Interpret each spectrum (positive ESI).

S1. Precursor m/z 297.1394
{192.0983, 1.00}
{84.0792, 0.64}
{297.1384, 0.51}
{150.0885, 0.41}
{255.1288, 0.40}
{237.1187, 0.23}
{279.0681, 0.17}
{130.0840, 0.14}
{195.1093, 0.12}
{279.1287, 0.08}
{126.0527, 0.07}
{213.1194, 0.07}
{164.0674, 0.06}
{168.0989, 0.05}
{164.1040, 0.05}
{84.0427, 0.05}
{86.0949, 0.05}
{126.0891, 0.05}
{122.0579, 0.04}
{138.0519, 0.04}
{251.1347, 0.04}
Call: Losses from the precursor: C2H2O to 255.1288, C2H4O2 to 237.1187. tR 4.4 min.

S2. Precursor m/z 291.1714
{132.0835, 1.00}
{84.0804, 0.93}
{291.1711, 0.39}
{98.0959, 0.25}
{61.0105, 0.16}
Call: Fragments with one fitting formula: 98.0959 C6H12N+, 84.0804 C5H10N+. Possible markers: 84.0804 (lysine or pipecolate immonium). tR 3.6 min.

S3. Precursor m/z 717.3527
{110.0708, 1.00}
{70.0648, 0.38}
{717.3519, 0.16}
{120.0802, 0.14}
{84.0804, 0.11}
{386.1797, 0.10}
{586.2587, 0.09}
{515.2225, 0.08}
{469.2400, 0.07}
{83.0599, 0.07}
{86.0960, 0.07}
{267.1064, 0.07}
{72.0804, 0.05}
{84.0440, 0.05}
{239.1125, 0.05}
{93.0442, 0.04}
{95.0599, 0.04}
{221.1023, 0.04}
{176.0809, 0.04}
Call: Fragments with one fitting formula: 120.0802 C8H10N+, 110.0708 C5H8N3+, 86.0960 C5H12N+, 84.0804 C5H10N+, 84.0440 C4H6NO+, 83.0599 C4H7N2+, 72.0804 C4H10N+, 70.0648 C4H8N+. Possible markers: 110.0708 (histidine immonium), 70.0648 (proline immonium). tR 3.6 min.

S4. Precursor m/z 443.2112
{72.0804, 1.00} "C4H10N+"
{206.1166, 0.97} "C12H16NO2+"
{107.0486, 0.86} "C7H7O+"
{70.0284, 0.38} "C3H4NO+"
{397.2057, 0.35} "C18H29N4O6+ (CH2O2 lost)"
{207.1201, 0.32}
{205.1324, 0.20} "C12H17N2O+"
{86.0959, 0.19} "C5H12N+"
{183.1119, 0.18} "C9H15N2O2+"
{298.1376, 0.17} "C13H20N3O5+ (C6H11NO3 lost)"
{149.0593, 0.14} "C9H9O2+"
{84.0803, 0.14} "C5H10N+"
{108.0520, 0.12}
{155.1174, 0.11} "C8H15N2O+"
{70.0648, 0.10} "C4H8N+"
{141.1016, 0.09} "C7H13N2O+"
{73.0839, 0.09}
{116.0700, 0.08} "C5H10NO2+"
{115.0496, 0.08} "C4H7N2O2+"
{284.1227, 0.08} "C12H18N3O5+ (C7H13NO3 lost)"
{280.1279, 0.08} "C13H18N3O4+ (C6H13NO4 lost)"
{443.2139, 0.08} "C19H31N4O8+ (precursor)"
{112.1115, 0.07} "C7H14N+"
{100.0751, 0.07} "C5H10NO+"
{277.1895, 0.05} "C16H25N2O2+ (C3H6N2O6 lost)"
{69.0697, 0.05} "C5H9+"
{220.1324, 0.05} "C13H18NO2+"
{379.1940, 0.05}
{169.0963, 0.05} "C8H13N2O2+"
{87.0549, 0.05} "C3H7N2O+"
{276.2057, 0.04} "C16H26N3O+ (C3H5NO7 lost)"
{215.1374, 0.04} "C10H19N2O3+"
{187.1438, 0.04} "C9H19N2O2+"
{212.0659, 0.04} "C8H10N3O4+"
{58.0649, 0.04} "C3H8N+"
Call: Tentative composition C19H31N4O8+. Confidence 0.52. tR 4.3 min.

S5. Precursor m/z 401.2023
{303.1357, 1.00}
{70.0648, 0.81} "C4H8N+"
{159.0579, 0.25}
{229.1535, 0.21} "C11H21N2O3+ (C6H8N2O4 lost)"
{86.0960, 0.19} "C5H12N+"
{84.0804, 0.18} "C5H10N+"
{99.0549, 0.16} "C4H7N2O+"
{132.0471, 0.14}
{88.0210, 0.14}
{142.0857, 0.13} "C7H12NO2+"
{103.0207, 0.11}
{72.0440, 0.11} "C3H6NO+"
{72.0804, 0.10} "C4H10N+"
{175.0528, 0.09}
{70.0284, 0.08} "C3H4NO+"
{184.0958, 0.07} "C9H14NO3+"
{116.0704, 0.07} "C5H10NO2+"
{85.0643, 0.06} "C5H9O+"
{124.0751, 0.06} "C7H10NO+"
{173.0918, 0.05} "C7H13N2O3+"
{201.0683, 0.05}
{261.1245, 0.05}
{174.0576, 0.05}
{355.1578, 0.04}
{130.0852, 0.04} "C6H12NO2+"
{252.0966, 0.04} "C11H14N3O4+ (C6H15NO3 lost)"
{113.0591, 0.04} "C6H9O2+"
Call: Likely formula C17H28N4O7 ([M+H]+, ion C17H29N4O7+). This scan alone may not settle the call. Confidence 0.90. tR 3.4 min.

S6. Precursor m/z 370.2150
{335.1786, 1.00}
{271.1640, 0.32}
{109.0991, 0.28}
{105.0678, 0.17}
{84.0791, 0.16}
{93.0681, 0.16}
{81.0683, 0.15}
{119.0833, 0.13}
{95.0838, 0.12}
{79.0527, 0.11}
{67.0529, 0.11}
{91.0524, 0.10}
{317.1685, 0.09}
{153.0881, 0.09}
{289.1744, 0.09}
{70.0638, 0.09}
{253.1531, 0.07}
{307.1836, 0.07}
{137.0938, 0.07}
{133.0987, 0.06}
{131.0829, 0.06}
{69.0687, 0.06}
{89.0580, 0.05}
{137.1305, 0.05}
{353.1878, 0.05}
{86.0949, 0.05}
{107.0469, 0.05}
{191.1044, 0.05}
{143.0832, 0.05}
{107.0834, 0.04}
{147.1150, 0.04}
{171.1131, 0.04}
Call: Tentative composition C18H32N3O3S+. Some main peaks are unassigned, so the spectrum may be mixed. tR 4.5 min.

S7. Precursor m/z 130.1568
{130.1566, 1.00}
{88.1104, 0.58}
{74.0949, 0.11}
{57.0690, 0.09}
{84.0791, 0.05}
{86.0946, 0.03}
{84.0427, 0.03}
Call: Losses from the precursor: C3H6 to 88.1104, C4H8 to 74.0949. tR 4.5 min.

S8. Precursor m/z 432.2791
{89.0593, 1.00} "C4H9O2+ from *CCOCCO"
{133.0853, 0.59} "C6H13O3+ from *CCOCCOCCO"
{415.2514, 0.31} "C18H39O10+ (NH3 lost)"
{177.1114, 0.23} "C8H17O4+ from *CCOCCOCCOCCO"
{70.0649, 0.18}
{84.0804, 0.16}
{86.0960, 0.10}
{136.0610, 0.09}
{87.0437, 0.08} "C4H7O2+"
{72.0804, 0.07}
{221.1381, 0.06} "C10H21O5+ from *CCOCCOCCOCCOCCO"
{116.0700, 0.05}
{120.0802, 0.05}
Call: Likely Nonaethylene glycol, OCCOCCOCCOCCOCCOCCOCCOCCOCCO (C18H38O10, [M+NH4]+). Class: Organooxygen compounds. Confidence 0.85. tR 3.9 min.
Structure candidates for C18H38O10 [M+NH4]+, most likely first: Nonaethylene glycol, OCCOCCOCCOCCOCCOCCOCCOCCOCCO: 0.85 | none of these: 0.15

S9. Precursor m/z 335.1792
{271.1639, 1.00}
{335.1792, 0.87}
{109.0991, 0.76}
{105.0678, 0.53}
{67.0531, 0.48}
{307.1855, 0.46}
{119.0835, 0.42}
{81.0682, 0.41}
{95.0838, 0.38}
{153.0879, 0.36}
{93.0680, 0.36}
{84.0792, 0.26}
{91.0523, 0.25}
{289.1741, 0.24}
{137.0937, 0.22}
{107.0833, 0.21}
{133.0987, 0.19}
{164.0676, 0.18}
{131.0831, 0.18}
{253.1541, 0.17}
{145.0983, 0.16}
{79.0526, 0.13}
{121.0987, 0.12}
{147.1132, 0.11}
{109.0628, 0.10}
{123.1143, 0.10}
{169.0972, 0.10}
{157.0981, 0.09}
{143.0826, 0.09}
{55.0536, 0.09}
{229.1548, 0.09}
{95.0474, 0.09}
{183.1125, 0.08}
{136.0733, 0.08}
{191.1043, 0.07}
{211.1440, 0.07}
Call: Losses from the precursor: CH2O2 to 289.1741, CH2O2 + H2O to 271.1639. Fragments with one fitting formula: 55.0536 C4H7+. tR 4.5 min.

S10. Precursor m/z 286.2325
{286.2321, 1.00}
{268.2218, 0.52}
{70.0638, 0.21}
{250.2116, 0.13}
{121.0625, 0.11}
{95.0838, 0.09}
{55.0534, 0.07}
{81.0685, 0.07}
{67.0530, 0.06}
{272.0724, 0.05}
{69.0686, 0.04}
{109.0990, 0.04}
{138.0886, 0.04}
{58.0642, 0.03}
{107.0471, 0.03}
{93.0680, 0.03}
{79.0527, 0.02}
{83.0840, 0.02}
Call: Losses from the precursor: H2O to 268.2218, 2 H2O to 250.2116. Fragments with one fitting formula: 55.0534 C4H7+. tR 4.4 min.

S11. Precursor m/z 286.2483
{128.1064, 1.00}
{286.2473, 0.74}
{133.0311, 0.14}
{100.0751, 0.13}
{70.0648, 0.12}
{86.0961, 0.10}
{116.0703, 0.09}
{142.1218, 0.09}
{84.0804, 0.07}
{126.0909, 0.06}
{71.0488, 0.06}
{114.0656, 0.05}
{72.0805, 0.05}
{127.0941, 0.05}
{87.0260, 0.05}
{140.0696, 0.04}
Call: Fragments with one fitting formula: 142.1218 C8H16NO+, 128.1064 C7H14NO+, 126.0909 C7H12NO+, 116.0703 C5H10NO2+, 114.0656 C4H8N3O+, 100.0751 C5H10NO+, 86.0961 C5H12N+, 84.0804 C5H10N+, 72.0805 C4H10N+, 71.0488 C4H7O+, 70.0648 C4H8N+. Formula candidates: C15H32N3O2+ (77% of fragment height). tR 3.5 min.

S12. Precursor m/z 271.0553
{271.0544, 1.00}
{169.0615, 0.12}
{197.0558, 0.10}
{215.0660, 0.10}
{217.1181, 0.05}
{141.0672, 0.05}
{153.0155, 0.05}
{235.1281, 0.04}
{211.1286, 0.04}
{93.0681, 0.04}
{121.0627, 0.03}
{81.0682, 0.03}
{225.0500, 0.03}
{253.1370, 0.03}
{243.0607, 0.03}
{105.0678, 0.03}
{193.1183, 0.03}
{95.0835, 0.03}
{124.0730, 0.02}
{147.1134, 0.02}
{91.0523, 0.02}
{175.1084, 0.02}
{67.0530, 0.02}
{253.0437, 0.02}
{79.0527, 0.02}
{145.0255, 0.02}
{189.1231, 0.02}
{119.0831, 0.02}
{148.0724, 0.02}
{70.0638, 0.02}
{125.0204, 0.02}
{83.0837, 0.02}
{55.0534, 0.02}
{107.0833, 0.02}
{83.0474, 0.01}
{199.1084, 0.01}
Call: Losses from the precursor: H2O to 253.0437, CO to 243.0607, CH2O2 to 225.0500, C2H2O3 to 197.0558. tR 4.4 min.

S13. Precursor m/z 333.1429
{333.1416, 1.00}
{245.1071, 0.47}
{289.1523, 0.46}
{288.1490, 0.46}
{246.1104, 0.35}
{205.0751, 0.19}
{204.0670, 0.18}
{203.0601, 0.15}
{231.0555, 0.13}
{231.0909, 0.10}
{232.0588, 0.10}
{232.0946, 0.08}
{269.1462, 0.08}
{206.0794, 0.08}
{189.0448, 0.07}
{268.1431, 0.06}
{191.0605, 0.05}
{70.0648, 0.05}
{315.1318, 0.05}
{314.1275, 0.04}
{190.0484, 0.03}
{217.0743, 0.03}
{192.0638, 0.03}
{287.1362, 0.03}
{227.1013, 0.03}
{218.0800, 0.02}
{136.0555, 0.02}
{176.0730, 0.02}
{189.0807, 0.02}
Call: Likely formula C17H18FN3O3 ([M+H]+, ion C17H19FN3O3+). Class: Quinolines and derivatives. The selected precursor is its M+1 isotope peak. Confidence 0.93. tR 3.6 min.

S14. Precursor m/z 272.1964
{100.0752, 1.00} "C5H10NO+ (C8H16N2O2 lost)"
{212.1747, 0.37} "C11H22N3O+ (C2H4O2 lost)"
{272.1959, 0.26} "C13H26N3O3+ (precursor)"
{171.1483, 0.20} "C9H19N2O+ (C4H7NO2 lost)"
{114.0908, 0.20} "C6H12NO+ (C7H14N2O2 lost)"
{230.1853, 0.17} "C11H24N3O2+ (C2H2O lost)"
{213.1586, 0.17} "C11H21N2O2+ (C2H5NO lost)"
{72.0440, 0.12} "C3H6NO+"
{72.0804, 0.09} "C4H10N+"
{99.0913, 0.09} "C5H11N2+ (C8H15NO3 lost)"
{84.0804, 0.07} "C5H10N+ (C8H16N2O3 lost)"
{70.0649, 0.04} "C4H8N+"
Call: [M+H]+ of C13H25N3O3; best candidate, uncertain: N-[4-[3-acetamidopropyl(acetyl)amino]butyl]acetamide, CC(=O)NCCCCN(CCCNC(C)=O)C(C)=O. Class: Carboxylic acids and derivatives. Confidence 0.55. tR 3.1 min.
Structure candidates for C13H25N3O3 [M+H]+, most likely first: N-[4-[3-acetamidopropyl(acetyl)amino]butyl]acetamide, CC(=O)NCCCCN(CCCNC(C)=O)C(C)=O: 0.55 | none of these: 0.45

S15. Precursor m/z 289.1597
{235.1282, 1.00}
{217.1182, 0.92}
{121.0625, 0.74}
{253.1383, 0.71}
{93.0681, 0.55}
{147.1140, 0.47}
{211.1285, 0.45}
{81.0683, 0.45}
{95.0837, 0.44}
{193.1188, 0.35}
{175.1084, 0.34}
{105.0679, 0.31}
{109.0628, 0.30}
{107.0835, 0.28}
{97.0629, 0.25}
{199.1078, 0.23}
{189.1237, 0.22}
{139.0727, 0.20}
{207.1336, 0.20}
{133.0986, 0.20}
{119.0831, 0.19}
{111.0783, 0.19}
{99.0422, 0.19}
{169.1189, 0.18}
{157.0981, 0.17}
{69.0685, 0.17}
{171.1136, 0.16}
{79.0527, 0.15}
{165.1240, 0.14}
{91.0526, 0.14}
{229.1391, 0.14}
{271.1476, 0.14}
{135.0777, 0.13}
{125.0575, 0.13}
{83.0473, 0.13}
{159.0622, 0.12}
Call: Losses from the precursor: H2O to 271.1476, 2 H2O to 253.1383, 3 H2O to 235.1282, C2H4O2 to 229.1391. tR 4.4 min.

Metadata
Sample origin: Mus musculus
Mass spectrometer: Q Exactive
Material: feces
Method: Q Exactive
Strain: C57BL/6J
Data set: Hyperglycemic Gut Antibiotic Resilience
MassIVE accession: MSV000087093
